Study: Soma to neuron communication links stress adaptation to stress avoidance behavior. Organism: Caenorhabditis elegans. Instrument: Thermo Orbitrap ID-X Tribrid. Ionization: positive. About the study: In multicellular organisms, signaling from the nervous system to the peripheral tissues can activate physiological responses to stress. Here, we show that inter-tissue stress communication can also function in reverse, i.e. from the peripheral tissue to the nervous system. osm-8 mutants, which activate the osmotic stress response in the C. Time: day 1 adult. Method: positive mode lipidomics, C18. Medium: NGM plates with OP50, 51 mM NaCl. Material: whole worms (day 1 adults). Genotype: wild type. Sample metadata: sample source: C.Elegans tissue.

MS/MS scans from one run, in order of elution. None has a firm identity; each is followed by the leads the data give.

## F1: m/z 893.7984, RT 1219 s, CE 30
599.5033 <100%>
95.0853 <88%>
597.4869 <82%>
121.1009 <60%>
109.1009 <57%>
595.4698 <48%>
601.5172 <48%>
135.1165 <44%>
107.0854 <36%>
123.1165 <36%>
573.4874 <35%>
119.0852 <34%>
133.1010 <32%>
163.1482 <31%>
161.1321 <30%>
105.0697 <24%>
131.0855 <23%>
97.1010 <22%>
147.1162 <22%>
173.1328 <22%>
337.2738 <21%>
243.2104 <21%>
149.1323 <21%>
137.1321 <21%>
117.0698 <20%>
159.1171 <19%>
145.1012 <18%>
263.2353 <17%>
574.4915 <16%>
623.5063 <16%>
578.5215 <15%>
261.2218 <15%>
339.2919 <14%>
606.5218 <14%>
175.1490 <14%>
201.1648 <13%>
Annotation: Tentative composition C55H106NO7+. The selected precursor is its M+1 isotope peak. (p = 0.85) The spectrum may be mixed.

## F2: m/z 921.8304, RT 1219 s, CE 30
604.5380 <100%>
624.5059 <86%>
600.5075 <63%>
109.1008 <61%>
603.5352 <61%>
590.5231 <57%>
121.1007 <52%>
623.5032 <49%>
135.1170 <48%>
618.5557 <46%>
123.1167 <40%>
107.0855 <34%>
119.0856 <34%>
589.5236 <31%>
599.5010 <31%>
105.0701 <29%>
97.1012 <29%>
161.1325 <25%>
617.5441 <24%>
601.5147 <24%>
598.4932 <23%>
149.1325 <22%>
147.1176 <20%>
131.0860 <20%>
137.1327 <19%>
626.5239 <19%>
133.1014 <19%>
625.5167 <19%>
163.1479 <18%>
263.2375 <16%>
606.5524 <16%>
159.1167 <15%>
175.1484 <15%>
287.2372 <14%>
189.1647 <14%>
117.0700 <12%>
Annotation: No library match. No confident formula. By mass alone: 163.1479 C12H19+, 161.1325 C12H17+, 159.1167 C12H15+, 149.1325 C11H17+, 137.1327 C10H17+, 135.1170 C10H15+, 133.1014 C10H13+, 123.1167 C9H15+, 121.1007 C9H13+, 119.0856 C9H11+, 117.0700 C9H9+, 109.1008 C8H13+, 107.0855 C8H11+, 105.0701 C8H9+, 97.1012 C7H13+. The spectrum may be mixed.

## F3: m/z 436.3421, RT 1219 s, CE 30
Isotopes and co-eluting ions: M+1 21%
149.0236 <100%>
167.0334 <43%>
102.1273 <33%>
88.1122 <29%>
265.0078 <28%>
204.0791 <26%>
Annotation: Tentative composition C26H46NO4+. (p = 0.78).
Peak formulas, by exact mass: 149.0236: C8H5O3+ | 167.0334: C8H7O4+

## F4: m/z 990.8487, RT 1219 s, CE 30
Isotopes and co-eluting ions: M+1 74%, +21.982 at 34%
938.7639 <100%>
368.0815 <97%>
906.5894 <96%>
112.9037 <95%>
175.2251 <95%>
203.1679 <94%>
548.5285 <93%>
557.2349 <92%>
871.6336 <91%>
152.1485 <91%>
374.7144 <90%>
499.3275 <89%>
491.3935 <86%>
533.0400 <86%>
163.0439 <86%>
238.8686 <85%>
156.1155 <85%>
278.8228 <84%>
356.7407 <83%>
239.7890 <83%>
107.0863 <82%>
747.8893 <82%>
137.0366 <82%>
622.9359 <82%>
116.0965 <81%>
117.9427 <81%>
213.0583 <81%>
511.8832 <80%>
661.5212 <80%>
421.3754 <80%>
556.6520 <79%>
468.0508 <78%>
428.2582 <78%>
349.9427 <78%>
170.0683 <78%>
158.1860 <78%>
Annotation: Tentative composition C64H112NO6+. Much of the strong signal is not assigned to this ion.

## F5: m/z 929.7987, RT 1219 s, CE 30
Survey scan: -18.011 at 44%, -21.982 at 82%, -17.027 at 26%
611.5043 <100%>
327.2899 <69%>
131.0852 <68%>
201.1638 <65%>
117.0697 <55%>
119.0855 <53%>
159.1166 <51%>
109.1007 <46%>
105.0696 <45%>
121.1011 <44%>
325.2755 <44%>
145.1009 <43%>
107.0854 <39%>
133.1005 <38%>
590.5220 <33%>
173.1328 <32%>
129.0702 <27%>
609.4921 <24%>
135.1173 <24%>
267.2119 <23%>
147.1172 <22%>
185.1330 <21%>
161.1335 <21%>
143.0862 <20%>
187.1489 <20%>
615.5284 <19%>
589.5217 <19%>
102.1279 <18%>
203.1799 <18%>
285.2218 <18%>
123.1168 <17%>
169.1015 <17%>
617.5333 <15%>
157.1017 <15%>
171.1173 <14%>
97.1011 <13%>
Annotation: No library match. No confident formula. By mass alone: 159.1166 C12H15+, 145.1009 C11H13+, 133.1005 C10H13+, 131.0852 C10H11+, 123.1168 C9H15+, 121.1011 C9H13+, 119.0855 C9H11+, 117.0697 C9H9+, 109.1007 C8H13+, 107.0854 C8H11+, 105.0696 C8H9+, 102.1279 C6H16N+, 97.1011 C7H13+.

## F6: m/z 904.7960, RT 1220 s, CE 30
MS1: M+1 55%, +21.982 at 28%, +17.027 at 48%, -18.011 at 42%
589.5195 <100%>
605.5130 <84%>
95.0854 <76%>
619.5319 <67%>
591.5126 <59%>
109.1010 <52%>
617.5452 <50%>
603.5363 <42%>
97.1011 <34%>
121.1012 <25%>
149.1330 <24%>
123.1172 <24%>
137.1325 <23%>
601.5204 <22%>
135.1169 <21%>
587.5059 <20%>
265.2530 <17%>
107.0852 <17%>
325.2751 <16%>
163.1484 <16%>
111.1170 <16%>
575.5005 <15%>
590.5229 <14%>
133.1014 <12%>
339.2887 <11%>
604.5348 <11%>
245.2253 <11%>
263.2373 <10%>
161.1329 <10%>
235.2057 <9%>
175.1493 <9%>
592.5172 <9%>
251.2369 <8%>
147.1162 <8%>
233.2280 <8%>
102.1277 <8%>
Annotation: Tentative composition C56H106NO7+.
Peak formulas, by exact mass: 95.0854: C7H11+ | 97.1011: C7H13+ | 107.0852: C8H11+ | 109.1010: C8H13+ | 111.1170: C8H15+ | 121.1012: C9H13+ | 123.1172: C9H15+ | 133.1014: C10H13+ | 135.1169: C10H15+ | 137.1325: C10H17+ | 147.1162: C11H15+ | 149.1330: C11H17+ | 161.1329: C12H17+ | 163.1484: C12H19+ | 235.2057: C16H27O+ | 245.2253: C18H29+ | 251.2369: C17H31O+ | 263.2373: C18H31O+ | 265.2530: C18H33O+ | 325.2751: C23H35N+• | 339.2887: C21H39O3+ | 589.5195: C38H69O4+ | 605.5130: C38H69O5+

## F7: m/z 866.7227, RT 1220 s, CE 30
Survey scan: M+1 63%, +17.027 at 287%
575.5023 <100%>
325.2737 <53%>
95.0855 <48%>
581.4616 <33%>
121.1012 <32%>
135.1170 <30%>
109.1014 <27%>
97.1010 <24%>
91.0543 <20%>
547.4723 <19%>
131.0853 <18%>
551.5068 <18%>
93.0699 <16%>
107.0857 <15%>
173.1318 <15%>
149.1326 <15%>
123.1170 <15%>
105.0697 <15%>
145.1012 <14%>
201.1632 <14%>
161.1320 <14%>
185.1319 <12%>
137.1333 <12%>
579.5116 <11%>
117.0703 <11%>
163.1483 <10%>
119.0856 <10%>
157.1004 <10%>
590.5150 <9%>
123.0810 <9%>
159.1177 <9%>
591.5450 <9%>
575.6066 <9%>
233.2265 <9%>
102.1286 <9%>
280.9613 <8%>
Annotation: Tentative composition C55H96NO6+.
Peak formulas, by exact mass: 91.0543: C7H7+ | 93.0699: C7H9+ | 95.0855: C7H11+ | 97.1010: C7H13+ | 105.0697: C8H9+ | 107.0857: C8H11+ | 109.1014: C8H13+ | 117.0703: C9H9+ | 119.0856: C9H11+ | 121.1012: C9H13+ | 123.0810: C8H11O+ | 123.1170: C9H15+ | 131.0853: C10H11+ | 135.1170: C10H15+ | 145.1012: C11H13+ | 149.1326: C11H17+ | 157.1004: C12H13+ | 161.1320: C12H17+ | 163.1483: C12H19+ | 173.1318: C13H17+ | 185.1319: C14H17+ | 201.1632: C15H21+ | 233.2265: C17H29+ | 325.2737: C20H37O3+ | 547.4723: C35H63O4+ | 575.5023: C37H67O4+ | 579.5116: C40H67O2+ | 590.5150: C37H68NO4+

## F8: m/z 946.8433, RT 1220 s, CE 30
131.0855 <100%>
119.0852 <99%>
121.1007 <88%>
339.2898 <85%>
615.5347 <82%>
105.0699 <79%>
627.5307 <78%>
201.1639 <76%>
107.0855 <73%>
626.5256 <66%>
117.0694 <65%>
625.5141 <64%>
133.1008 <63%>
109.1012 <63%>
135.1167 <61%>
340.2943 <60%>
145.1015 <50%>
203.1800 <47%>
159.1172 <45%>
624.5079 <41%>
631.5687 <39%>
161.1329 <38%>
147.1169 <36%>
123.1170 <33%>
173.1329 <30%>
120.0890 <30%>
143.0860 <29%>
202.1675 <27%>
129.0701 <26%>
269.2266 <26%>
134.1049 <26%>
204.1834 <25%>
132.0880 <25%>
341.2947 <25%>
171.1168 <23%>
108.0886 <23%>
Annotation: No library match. No confident formula. By mass alone: 171.1168 C13H15+, 147.1169 C11H15+, 135.1167 C10H15+, 133.1008 C10H13+, 131.0855 C10H11+, 129.0701 C10H9+, 123.1170 C9H15+, 121.1007 C9H13+, 119.0852 C9H11+, 117.0694 C9H9+, 109.1012 C8H13+, 107.0855 C8H11+, 105.0699 C8H9+. The spectrum may be mixed.

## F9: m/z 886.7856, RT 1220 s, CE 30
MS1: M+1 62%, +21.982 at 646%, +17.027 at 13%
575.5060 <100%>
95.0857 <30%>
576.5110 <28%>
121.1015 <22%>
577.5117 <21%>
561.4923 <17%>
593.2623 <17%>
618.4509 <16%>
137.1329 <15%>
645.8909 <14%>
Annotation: Tentative composition C56H104NO6+.

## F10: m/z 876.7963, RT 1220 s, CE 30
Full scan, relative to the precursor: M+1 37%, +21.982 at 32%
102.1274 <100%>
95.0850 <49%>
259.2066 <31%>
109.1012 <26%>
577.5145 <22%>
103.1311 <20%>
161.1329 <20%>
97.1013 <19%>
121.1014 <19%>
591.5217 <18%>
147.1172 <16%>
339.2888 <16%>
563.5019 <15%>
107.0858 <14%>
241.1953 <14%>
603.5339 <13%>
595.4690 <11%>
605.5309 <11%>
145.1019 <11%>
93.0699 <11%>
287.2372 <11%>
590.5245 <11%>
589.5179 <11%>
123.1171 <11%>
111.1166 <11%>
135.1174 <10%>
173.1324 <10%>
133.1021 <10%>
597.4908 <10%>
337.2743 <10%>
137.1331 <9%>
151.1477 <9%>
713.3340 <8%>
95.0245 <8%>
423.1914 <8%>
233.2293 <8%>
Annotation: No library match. No confident formula. By mass alone: 173.1324 C13H17+, 151.1477 C11H19+, 121.1014 C9H13+, 111.1166 C8H15+, 109.1012 C8H13+, 107.0858 C8H11+, 102.1274 C6H16N+, 97.1013 C7H13+, 95.0850 C7H11+, 93.0699 C7H9+.

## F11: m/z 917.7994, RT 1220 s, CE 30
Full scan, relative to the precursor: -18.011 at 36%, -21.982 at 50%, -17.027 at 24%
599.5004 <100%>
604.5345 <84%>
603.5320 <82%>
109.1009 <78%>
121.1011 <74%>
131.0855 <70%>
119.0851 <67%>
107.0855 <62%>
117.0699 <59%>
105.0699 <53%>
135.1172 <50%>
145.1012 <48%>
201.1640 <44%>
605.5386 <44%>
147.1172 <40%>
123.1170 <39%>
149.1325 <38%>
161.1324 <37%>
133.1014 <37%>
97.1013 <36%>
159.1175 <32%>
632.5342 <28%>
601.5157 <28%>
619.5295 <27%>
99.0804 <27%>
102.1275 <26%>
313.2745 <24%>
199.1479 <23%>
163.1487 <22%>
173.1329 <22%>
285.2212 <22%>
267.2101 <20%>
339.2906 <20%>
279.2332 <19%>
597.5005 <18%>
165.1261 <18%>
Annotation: Tentative composition C57H106NO7+. The selected precursor is its M+1 isotope peak. (p = 0.89)

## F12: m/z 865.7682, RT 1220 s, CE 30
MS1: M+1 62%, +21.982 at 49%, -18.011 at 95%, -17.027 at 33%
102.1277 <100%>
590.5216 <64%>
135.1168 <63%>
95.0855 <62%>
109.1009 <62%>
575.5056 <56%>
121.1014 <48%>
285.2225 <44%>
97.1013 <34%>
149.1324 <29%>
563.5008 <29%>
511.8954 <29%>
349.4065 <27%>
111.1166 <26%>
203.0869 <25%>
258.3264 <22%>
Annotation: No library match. No confident formula. By mass alone: 149.1324 C11H17+, 135.1168 C10H15+, 121.1014 C9H13+, 111.1166 C8H15+, 109.1009 C8H13+, 102.1277 C6H16N+, 97.1013 C7H13+, 95.0855 C7H11+.

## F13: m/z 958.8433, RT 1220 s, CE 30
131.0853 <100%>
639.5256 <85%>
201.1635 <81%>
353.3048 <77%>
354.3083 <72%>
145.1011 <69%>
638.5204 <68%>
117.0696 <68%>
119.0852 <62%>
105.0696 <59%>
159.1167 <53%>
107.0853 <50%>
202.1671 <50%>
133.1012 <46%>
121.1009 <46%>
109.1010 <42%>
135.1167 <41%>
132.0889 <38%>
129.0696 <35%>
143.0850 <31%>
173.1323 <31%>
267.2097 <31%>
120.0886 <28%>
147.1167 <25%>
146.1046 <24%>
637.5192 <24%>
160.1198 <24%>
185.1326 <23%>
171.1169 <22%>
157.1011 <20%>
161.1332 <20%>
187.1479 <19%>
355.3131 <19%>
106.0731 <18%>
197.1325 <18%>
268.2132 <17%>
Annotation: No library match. No confident formula. By mass alone: 173.1323 C13H17+, 171.1169 C13H15+, 159.1167 C12H15+, 157.1011 C12H13+, 147.1167 C11H15+, 145.1011 C11H13+, 143.0850 C11H11+, 135.1167 C10H15+, 133.1012 C10H13+, 131.0853 C10H11+, 129.0696 C10H9+, 121.1009 C9H13+, 119.0852 C9H11+, 117.0696 C9H9+, 109.1010 C8H13+, 107.0853 C8H11+, 105.0696 C8H9+. The spectrum may be mixed.

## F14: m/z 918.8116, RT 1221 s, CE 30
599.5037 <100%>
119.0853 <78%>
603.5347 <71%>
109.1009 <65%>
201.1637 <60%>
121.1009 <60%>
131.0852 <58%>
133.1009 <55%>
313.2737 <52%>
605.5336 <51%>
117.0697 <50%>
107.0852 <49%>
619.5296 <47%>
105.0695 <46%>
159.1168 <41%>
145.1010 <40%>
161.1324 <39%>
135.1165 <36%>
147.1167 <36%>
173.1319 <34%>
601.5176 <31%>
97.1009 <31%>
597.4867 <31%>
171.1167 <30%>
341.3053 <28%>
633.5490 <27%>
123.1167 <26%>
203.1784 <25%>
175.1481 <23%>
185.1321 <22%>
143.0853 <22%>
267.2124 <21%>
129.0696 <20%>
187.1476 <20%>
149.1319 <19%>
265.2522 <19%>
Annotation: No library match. No confident formula. By mass alone: 173.1319 C13H17+, 171.1167 C13H15+, 161.1324 C12H17+, 159.1168 C12H15+, 149.1319 C11H17+, 147.1167 C11H15+, 145.1010 C11H13+, 143.0853 C11H11+, 135.1165 C10H15+, 133.1009 C10H13+, 131.0852 C10H11+, 129.0696 C10H9+, 123.1167 C9H15+, 121.1009 C9H13+, 119.0853 C9H11+, 117.0697 C9H9+, 109.1009 C8H13+, 107.0852 C8H11+, 105.0695 C8H9+, 97.1009 C7H13+. The spectrum may be mixed.

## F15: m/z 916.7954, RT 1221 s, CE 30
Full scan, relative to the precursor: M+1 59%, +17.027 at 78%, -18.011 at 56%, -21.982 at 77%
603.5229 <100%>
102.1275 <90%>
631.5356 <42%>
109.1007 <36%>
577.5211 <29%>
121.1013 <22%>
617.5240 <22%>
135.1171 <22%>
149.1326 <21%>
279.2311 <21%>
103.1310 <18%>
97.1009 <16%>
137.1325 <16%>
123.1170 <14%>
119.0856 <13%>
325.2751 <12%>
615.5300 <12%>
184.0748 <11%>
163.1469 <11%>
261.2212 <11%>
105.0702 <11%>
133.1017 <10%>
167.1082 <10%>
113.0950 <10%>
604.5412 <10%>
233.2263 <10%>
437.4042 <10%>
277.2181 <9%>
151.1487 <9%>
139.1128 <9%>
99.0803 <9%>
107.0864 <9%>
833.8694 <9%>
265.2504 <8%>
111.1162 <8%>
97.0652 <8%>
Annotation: Tentative composition C57H106NO7+. Class: Glycerolipids. (p = 0.84).
Peak formulas, by exact mass: 97.0652: C6H9O+ | 97.1009: C7H13+ | 99.0803: C6H11O+ | 105.0702: C8H9+ | 109.1007: C8H13+ | 111.1162: C8H15+ | 113.0950: C7H13O+ | 119.0856: C9H11+ | 121.1013: C9H13+ | 123.1170: C9H15+ | 133.1017: C10H13+ | 135.1171: C10H15+ | 137.1325: C10H17+ | 149.1326: C11H17+ | 151.1487: C11H19+ | 163.1469: C12H19+ | 184.0748: C12H10NO+ | 233.2263: C17H29+ | 261.2212: C18H29O+ | 279.2311: C18H31O2+ | 325.2751: C23H35N+•

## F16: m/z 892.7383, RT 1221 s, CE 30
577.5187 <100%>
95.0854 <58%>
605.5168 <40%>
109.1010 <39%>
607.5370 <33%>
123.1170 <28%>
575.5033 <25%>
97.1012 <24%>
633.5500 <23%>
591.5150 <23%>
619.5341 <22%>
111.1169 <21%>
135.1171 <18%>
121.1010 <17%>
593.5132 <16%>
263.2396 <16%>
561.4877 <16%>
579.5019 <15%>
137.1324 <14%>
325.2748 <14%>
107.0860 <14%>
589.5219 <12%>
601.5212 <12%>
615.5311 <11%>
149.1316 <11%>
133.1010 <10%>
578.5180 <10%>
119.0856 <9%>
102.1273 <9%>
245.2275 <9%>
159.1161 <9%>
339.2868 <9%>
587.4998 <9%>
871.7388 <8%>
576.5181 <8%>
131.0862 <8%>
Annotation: Tentative composition C57H98NO6+. (p = 0.67) The spectrum may be mixed.
Peak formulas, by exact mass: 95.0854: C7H11+ | 97.1012: C7H13+ | 107.0860: C8H11+ | 109.1010: C8H13+ | 111.1169: C8H15+ | 119.0856: C9H11+ | 121.1010: C9H13+ | 123.1170: C9H15+ | 131.0862: C10H11+ | 133.1010: C10H13+ | 135.1171: C10H15+ | 137.1324: C10H17+ | 149.1316: C11H17+ | 159.1161: C12H15+ | 561.4877: C36H65O4+ | 575.5033: C37H67O4+ | 576.5181: C33H70NO6+ | 577.5187: C37H69O4+ | 589.5219: C41H67NO+• | 593.5132: C37H69O5+ | 601.5212: C42H67NO+• | 605.5168: C41H67NO2+•
